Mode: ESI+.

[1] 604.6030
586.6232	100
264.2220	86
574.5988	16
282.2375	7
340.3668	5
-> Composition C40H78NO2+; not identified further. This scan alone may not settle the call. Some main peaks are unassigned, so the spectrum may be mixed. Observed at 63.8 min.

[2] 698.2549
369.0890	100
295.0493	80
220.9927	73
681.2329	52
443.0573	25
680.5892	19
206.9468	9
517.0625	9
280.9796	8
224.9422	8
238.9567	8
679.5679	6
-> Reads as siloxane background ion. This scan alone may not settle the call. Estimated probability 0.93. Observed at 63.9 min.

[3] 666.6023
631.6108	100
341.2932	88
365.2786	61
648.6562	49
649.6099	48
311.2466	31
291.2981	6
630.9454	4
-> Composition C41H80NO5+; not identified further. This scan alone may not settle the call. Some main peaks are unassigned, so the spectrum may be mixed. Observed at 63.9 min.

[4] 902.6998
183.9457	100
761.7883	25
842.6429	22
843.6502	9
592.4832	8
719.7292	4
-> Ion formula probably C52H98NNaO7P+. Another ion of the same compound would help confirm this. Some main peaks are unassigned, so the spectrum may be mixed. Observed at 63.9 min.

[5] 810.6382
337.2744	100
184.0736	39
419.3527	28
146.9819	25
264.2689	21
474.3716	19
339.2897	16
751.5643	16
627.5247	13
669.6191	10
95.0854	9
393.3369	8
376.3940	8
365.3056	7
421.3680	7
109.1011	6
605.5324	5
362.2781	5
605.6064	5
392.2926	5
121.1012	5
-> Ion formula probably C47H89NO7P+. Estimated probability 0.59. Observed at 63.9 min.
Fragment ions: 95.0854 C7H11+; 109.1011 C8H13+; 121.1012 C9H13+; 184.0736 C5H15NO4P+; 264.2689 C18H34N+; 337.2744 C21H37O3+; 339.2897 C21H39O3+; 365.3056 C23H41O3+; 376.3940 C26H50N+; 392.2926 C20H43NO4P+; 393.3369 C25H45O3+; 419.3527 C27H47O3+; 421.3680 C27H49O3+; 474.3716 C26H53NO4P+; 627.5247 C40H69NO4+•; 669.6191 C45H81O3+; 751.5643 C44H80O7P+ (loss of C3H9N)

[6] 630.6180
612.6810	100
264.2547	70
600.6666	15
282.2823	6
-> Composition C42H80NO2+; not identified further. This scan alone may not settle the call. Some main peaks are unassigned, so the spectrum may be mixed. Observed at 64.0 min.

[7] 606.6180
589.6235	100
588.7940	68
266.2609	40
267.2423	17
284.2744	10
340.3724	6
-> Composition C40H80NO2+; not identified further. This scan alone may not settle the call. Some main peaks are unassigned, so the spectrum may be mixed. Observed at 64.1 min.

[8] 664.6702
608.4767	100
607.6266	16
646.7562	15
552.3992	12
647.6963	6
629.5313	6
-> Reads as inorganic or metal-containing ion. This scan alone may not settle the call. Estimated probability 0.78. Observed at 64.1 min.

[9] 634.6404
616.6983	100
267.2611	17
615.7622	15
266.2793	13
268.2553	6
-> Ion formula probably C42H82NO2+. The selected precursor is its M+2 isotope peak. Observed at 64.2 min.

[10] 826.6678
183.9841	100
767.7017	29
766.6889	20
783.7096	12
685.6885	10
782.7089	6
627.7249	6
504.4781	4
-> Ion formula probably C48H93NO7P+. Another ion of the same compound would help confirm this. Some main peaks are unassigned, so the spectrum may be mixed. Observed at 64.2 min.

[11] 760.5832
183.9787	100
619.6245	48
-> Tentatively the lipid PC 34:1 (C42H82NO8P, [M+H]+). This scan alone may not settle the call. Estimated probability 0.56. Observed at 64.3 min.

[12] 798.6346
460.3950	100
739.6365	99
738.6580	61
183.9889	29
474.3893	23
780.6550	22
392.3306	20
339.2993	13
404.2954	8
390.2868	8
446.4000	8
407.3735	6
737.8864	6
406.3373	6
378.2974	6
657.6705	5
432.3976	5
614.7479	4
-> Ion formula probably C46H89NO7P+. This scan alone may not settle the call. Observed at 64.4 min.

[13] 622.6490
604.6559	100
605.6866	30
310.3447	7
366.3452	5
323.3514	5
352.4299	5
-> Composition C41H84NO2+; not identified further. This scan alone may not settle the call. Observed at 64.4 min.

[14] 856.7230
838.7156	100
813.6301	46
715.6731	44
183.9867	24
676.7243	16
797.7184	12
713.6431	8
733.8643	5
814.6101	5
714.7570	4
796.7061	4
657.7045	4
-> Probably HexCer 44:1;O3, C50H97NO9, as [M+H]+. Observed at 64.5 min.

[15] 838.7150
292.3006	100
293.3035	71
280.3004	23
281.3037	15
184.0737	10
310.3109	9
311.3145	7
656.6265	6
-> Tentatively the lipid HexCer 44:2;O2 (C50H95NO8, [M+H]+). Estimated probability 0.57. Observed at 64.5 min.
Fragment ions: 280.3004 C19H38N+; 292.3006 C20H38N+; 310.3109 C20H40NO+

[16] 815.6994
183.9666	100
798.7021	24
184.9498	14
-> Ion formula probably C47H96N2O6P+. Observed at 64.7 min.

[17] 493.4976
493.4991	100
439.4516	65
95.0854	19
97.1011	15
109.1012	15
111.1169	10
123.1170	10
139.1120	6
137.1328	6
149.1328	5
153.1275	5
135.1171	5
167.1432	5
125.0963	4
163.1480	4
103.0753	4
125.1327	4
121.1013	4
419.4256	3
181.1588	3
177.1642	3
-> Ion formula probably C33H65O2+. This scan alone may not settle the call. Estimated probability 0.72. Observed at 64.9 min.
Fragment ions: 95.0854 C7H11+; 97.1011 C7H13+; 103.0753 C5H11O2+; 109.1012 C8H13+; 111.1169 C8H15+; 121.1013 C9H13+; 123.1170 C9H15+; 125.0963 C8H13O+; 125.1327 C9H17+; 135.1171 C10H15+; 137.1328 C10H17+; 139.1120 C9H15O+; 149.1328 C11H17+; 153.1275 C10H17O+; 163.1480 C12H19+; 167.1432 C11H19O+; 177.1642 C13H21+; 181.1588 C12H21O+; 419.4256 C29H55O+ (loss of C4H10O); 439.4516 C29H59O2+ (loss of C4H6); 493.4991 C33H65O2+ (precursor)

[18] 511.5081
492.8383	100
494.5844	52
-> Composition C33H67O3+; not identified further. This scan alone may not settle the call. Observed at 64.9 min.

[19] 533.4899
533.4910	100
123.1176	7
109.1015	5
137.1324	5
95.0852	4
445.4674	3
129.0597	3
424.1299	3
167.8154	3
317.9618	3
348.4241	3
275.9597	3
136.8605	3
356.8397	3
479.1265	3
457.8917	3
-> Composition C33H66NaO3+; not identified further. Another ion of the same compound would help confirm this. Observed at 64.9 min.

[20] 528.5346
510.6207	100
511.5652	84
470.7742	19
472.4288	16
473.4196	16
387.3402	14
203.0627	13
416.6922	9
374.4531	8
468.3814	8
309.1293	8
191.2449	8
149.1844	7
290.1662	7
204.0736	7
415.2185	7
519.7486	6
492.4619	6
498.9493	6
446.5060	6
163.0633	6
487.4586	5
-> Ion formula probably C33H70NO3+. This scan alone may not settle the call. Observed at 64.9 min.

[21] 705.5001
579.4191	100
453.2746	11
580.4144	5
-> Ion formula probably C45H70O4P+. This scan alone may not settle the call. Some main peaks are unassigned, so the spectrum may be mixed. Observed at 65.0 min.

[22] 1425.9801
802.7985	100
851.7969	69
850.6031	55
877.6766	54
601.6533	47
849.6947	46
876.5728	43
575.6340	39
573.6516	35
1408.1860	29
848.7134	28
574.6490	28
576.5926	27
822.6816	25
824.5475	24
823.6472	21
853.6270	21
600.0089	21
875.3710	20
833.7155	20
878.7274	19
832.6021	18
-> Ion formula probably C79H143O17P2+. Another ion of the same compound would help confirm this. Some main peaks are unassigned, so the spectrum may be mixed. Observed at 65.1 min.

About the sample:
Organism: Homo sapiens
Mass spectrometer: LTQ Orbitrap Velos
Preparation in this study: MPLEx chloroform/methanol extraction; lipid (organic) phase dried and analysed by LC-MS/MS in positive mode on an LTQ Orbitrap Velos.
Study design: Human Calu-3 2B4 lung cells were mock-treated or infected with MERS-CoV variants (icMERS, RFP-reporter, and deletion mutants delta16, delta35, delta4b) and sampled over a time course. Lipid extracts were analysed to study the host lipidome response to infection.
Sample metadata: time: 12 hours; method: lipidomics, positive mode; material: Calu-3 2B4 cells; treatment: icMERS-CoV infection
Project: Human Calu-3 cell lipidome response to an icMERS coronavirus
